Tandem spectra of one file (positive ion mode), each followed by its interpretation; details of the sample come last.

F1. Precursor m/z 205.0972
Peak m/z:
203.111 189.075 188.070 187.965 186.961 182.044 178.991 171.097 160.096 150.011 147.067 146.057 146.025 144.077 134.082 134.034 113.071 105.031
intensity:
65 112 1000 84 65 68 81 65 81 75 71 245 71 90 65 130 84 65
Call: Likely formula C11H12N2O2 ([M+H]+, ion C11H13N2O2+). Elutes at 1.3 min.
Structure candidates for C11H12N2O2 [M+H]+, most likely first: Tryptophan, NC(Cc1c[nH]c2ccccc12)C(=O)O, p=13%; 2-(1H-indol-3-ylmethylamino)acetic acid, O=C(O)CNCc1c[nH]c2ccccc12, p=6%; none of these, p=81%
Fragment ions: 113.071 C5H9N2O+ (C6H4O lost); 188.070 C11H10NO2+ (NH3 lost)

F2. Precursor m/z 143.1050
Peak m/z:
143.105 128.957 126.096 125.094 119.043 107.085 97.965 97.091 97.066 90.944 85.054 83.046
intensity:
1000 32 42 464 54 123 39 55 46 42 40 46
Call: Composition C8H15O2+; not identified further. A better scan would help confirm this. Elutes at 1.5 min.

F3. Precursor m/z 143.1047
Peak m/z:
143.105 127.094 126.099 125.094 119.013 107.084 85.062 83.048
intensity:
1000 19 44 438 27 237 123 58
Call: Tentative composition C6H16NaO2+. Another ion of the same compound would help confirm this. Elutes at 1.5 min.
Fragment ions: 83.048 C3H8NaO+ (C3H8O lost); 125.094 C6H14NaO+ (H2O lost); 143.105 C6H16NaO2+ (precursor)

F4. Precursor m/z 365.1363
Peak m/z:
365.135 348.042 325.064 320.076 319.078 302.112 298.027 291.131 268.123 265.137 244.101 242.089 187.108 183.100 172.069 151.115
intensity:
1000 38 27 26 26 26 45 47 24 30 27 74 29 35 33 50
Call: Composition C20H22NaO5+; not identified further. Another ion of the same compound would help confirm this. Elutes at 1.6 min.

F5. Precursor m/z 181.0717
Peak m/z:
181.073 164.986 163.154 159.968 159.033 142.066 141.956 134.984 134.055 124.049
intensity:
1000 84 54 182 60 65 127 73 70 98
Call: Composition C7H9N4O2+; not identified further. A better scan would help confirm this. Elutes at 1.6 min.

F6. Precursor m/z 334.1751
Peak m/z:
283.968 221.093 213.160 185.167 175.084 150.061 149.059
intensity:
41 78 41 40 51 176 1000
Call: Candidate ion formulas, none certain: C17H24N3O4+ (58% of fragment height). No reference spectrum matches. Elutes at 1.8 min.

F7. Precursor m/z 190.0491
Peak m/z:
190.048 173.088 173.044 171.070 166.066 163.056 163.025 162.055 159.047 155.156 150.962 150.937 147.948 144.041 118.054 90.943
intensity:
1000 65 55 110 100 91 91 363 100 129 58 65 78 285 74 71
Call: Composition C10H8NO3+; not identified further. A better scan would help confirm this. Elutes at 2.0 min.

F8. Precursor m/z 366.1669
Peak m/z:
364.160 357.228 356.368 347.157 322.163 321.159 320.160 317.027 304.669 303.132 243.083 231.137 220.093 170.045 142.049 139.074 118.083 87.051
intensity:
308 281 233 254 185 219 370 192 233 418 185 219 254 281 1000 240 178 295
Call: Precursor loses CH2O2 to 320.160. Candidate ion formulas, none certain: C17H24N3O6+ (54% of fragment height). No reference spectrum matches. Elutes at 2.0 min.

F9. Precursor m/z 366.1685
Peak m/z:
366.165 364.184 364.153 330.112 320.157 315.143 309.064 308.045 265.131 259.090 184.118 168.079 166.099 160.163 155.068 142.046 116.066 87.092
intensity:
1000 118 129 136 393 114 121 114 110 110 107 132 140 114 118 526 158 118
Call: By mass alone: 87.092 C4H11N2+. No formula scored well. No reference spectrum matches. Elutes at 2.0 min.

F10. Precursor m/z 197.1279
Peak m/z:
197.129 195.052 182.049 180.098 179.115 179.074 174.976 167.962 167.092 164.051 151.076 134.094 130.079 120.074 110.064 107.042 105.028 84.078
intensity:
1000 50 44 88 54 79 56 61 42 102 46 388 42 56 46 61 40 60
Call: Candidate ion formulas, none certain: C10H17N2O2+ (21% of fragment height). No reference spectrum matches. Elutes at 2.0 min.

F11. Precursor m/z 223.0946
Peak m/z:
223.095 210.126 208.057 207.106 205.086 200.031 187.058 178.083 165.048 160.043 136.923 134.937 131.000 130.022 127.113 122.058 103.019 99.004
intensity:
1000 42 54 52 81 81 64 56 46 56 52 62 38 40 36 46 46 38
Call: Tentative composition C10H16NaO4+. A better scan would help confirm this. Elutes at 2.1 min.

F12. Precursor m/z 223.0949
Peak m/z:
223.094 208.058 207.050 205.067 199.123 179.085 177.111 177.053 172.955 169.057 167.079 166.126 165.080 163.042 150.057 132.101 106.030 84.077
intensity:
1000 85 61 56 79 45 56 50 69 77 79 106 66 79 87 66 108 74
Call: Tentative composition C10H16NaO4+. A better scan would help confirm this. Elutes at 2.1 min.

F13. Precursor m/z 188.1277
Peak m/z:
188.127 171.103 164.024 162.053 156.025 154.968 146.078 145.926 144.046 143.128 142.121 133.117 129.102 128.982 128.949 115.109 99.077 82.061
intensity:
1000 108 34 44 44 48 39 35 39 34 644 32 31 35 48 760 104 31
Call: Composition C9H18NO3+; not identified further. A better scan would help confirm this. Elutes at 2.1 min.

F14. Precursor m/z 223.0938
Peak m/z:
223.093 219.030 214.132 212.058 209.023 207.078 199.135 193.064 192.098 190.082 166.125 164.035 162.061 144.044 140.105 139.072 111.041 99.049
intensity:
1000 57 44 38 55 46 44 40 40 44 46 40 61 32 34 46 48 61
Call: Tentative composition C10H16NaO4+. A better scan would help confirm this. Elutes at 2.1 min.

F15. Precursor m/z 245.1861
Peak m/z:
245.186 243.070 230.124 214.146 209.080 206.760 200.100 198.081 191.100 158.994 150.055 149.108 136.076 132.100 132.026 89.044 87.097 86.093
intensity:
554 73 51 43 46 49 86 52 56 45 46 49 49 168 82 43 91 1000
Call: Likely formula C12H24N2O3 ([M+H]+, ion C12H25N2O3+). Much of the strong signal is not assigned to this ion. Elutes at 2.2 min.

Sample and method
Organism: Homo sapiens
Mass spectrometer: maXis
Run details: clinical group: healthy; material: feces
Title: DrugMetabolism
